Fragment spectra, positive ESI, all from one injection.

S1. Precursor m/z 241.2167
55.0551:20[C4H7+ (loss of C11H22O2)] 57.0708:35[C4H9+ (loss of C11H20O2)] 58.0660:17 67.0550:19[C5H7+ (loss of C10H22O2)] 69.0707:59[C5H9+ (loss of C10H20O2)] 71.0500:17[C4H7O+ (loss of C11H22O)] 71.0864:23[C5H11+ (loss of C10H18O2)] 81.0705:36[C6H9+ (loss of C9H20O2)] 83.0863:58[C6H11+ (loss of C9H18O2)] 85.1018:25[C6H13+ (loss of C9H16O2)] 93.0704:15[C7H9+ (loss of C8H20O2)] 95.0861:50[C7H11+ (loss of C8H18O2)] 97.0653:18[C6H9O+ (loss of C9H20O)] 97.1018:41[C7H13+ (loss of C8H16O2)] 99.0809:12[C6H11O+ (loss of C9H18O)] 107.0859:21[C8H11+ (loss of C7H18O2)] 109.1016:53[C8H13+ (loss of C7H16O2)] 111.1171:17[C8H15+ (loss of C7H14O2)] 113.0963:13[C7H13O+ (loss of C8H16O)] 121.1014:32[C9H13+ (loss of C6H16O2)] 123.1170:21[C9H15+ (loss of C6H14O2)] 131.9747:14 135.0443:21 135.1167:28 149.1329:16 205.1945:15 208.8835:57 212.9326:18 222.1112:12 224.8786:20 226.8944:33 230.9426:18 231.8996:81 234.9899:14 236.8779:100 241.2164:41[C15H29O2+ (precursor)]
The ion is C15H29O2+. (p = 0.91). Eluted at 0.2 min.

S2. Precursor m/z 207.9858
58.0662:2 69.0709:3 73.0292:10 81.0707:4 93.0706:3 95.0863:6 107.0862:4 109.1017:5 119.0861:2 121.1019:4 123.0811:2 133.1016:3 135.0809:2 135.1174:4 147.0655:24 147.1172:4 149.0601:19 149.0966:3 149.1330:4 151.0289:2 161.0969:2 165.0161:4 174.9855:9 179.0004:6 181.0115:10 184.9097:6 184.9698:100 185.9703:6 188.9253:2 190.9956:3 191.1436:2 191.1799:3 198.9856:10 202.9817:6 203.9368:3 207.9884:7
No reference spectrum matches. Formula: undetermined. Eluted at 0.4 min.

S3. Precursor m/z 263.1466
60.0565:4 118.0867:4[C5H12NO2+ (loss of C3H7N5O2)] 126.0552:1 127.0740:2 144.0657:3 168.0771:2 179.1034:2 186.0877:13[C7H12N3O3+ (loss of CH7N3O)] 203.1140:6[C7H15N4O3+ (loss of CH4N2O)] 204.0981:15[C7H14N3O4+ (loss of CH5N3)] 221.1246:50[C7H17N4O4+ (loss of CH2N2)] 222.1279:3 229.0928:2 239.8973:2 246.1199:72[C8H16N5O4+ (loss of NH3)] 247.1235:5 263.1465:100[C8H19N6O4+ (precursor)]
Tentatively Streptidine, NC(N)=NC1C(O)C(O)C(O)C(N=C(N)N)C1O (C8H18N6O4, [M+H]+). Class: Organooxygen compounds. (p = 0.53). Eluted at 0.5 min.
Possible structures for C8H18N6O4 [M+H]+ (probability): 0.53 Streptidine, NC(N)=NC1C(O)C(O)C(O)C(N=C(N)N)C1O; 0.05 NN=CNC1C(O)C(O)C(O)C(N=C(N)N)C1O; 0.42 none of these

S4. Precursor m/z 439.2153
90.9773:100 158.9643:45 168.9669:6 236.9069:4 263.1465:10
The ion is C15H31N6O9+. A better scan would help confirm this. Some main peaks are unassigned, so the spectrum may be mixed. Eluted at 0.6 min.

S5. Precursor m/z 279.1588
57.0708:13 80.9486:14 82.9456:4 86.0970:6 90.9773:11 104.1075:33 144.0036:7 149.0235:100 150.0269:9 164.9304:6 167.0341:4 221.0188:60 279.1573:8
Ion formula probably C16H23O4+. A better scan would help confirm this. Some main peaks are unassigned, so the spectrum may be mixed. Eluted at 0.6 min.

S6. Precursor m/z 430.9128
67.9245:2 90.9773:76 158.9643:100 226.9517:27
Likely inorganic or metal-containing ion. (p = 0.80). Eluted at 0.6 min.

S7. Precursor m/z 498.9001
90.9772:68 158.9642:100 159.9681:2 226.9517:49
Likely salt cluster ion: C7H3O10F6Na6+. (p = 0.96). Eluted at 0.6 min.

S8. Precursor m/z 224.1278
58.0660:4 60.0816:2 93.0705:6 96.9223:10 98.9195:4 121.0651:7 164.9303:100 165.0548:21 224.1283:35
The ion is C12H18NO3+. A better scan would help confirm this. Some main peaks are unassigned, so the spectrum may be mixed. Eluted at 0.6 min.

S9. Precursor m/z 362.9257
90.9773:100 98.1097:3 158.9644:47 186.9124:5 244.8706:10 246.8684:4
Likely salt cluster ion: C5H5O10Na6+. (p = 0.94). Eluted at 0.6 min.

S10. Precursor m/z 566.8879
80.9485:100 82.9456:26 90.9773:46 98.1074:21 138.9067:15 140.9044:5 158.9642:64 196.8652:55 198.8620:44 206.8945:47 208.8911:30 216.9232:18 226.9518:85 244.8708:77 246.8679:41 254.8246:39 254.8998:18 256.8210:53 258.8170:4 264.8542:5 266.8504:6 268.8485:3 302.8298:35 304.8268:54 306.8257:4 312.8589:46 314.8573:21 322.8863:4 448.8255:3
Likely inorganic or metal-containing ion. (p = 0.80). Eluted at 0.6 min.

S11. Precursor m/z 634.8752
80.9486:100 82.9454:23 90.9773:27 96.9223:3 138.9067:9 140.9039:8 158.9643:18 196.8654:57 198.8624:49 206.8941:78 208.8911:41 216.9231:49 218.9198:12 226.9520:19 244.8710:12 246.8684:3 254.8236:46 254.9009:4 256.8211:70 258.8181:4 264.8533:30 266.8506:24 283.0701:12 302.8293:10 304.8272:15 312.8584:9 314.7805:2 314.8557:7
Likely inorganic or metal-containing ion. (p = 0.80). Eluted at 0.6 min.

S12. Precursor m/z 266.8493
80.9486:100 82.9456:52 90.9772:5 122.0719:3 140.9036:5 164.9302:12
Likely inorganic or metal-containing ion. (p = 0.80). Eluted at 0.6 min.

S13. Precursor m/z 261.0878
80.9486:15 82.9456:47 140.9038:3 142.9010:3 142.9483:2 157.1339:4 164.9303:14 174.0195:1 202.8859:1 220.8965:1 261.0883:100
The ion is C8H18N2NaO4S+. Another ion of the same compound would help confirm this. Eluted at 0.6 min.

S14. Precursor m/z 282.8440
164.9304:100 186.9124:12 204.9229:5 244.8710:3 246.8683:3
Likely inorganic or metal-containing ion. (p = 0.80). Eluted at 0.6 min.

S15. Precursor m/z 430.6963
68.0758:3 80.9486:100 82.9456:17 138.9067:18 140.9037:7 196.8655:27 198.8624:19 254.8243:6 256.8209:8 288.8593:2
Likely inorganic or metal-containing ion. (p = 0.80). Eluted at 0.6 min.

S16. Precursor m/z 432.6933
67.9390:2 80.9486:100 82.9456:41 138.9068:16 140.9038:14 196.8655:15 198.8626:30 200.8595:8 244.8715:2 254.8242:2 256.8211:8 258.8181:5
Likely inorganic or metal-containing ion. (p = 0.80). Eluted at 0.6 min.

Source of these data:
Organism: Mus musculus
MS platform: Q Exactive Plus
Strain: Neuro-2a
Material: cells
Treatment: acetamiprid
Data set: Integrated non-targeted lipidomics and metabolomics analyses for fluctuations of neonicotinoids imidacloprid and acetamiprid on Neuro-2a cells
